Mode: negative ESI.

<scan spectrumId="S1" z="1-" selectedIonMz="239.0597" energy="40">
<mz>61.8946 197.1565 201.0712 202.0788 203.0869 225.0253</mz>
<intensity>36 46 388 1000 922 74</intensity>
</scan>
Likely calcium adduct ion: CaC10H15O4-. (p = 0.57). Eluted at 7.8 min.

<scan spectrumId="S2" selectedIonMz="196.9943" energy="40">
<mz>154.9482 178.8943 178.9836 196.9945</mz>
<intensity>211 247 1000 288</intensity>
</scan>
Reads as inorganic or metal-containing ion. (p = 0.80) The spectrum may be mixed. Eluted at 7.8 min.

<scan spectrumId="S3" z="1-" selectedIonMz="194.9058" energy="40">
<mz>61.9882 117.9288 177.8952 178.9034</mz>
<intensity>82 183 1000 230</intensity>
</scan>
Reads as inorganic or metal-containing ion. (p = 0.80). Eluted at 7.8 min.

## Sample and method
Instrument: Thermo Orbitrap Exploris 120
Run type: pooled QC
Sample metadata: chromatography: HILIC; Atlantis Premier BEH Z-HILIC Column (2.1 × 100 mm, 1.7 μm); material: Tumor cells
Study: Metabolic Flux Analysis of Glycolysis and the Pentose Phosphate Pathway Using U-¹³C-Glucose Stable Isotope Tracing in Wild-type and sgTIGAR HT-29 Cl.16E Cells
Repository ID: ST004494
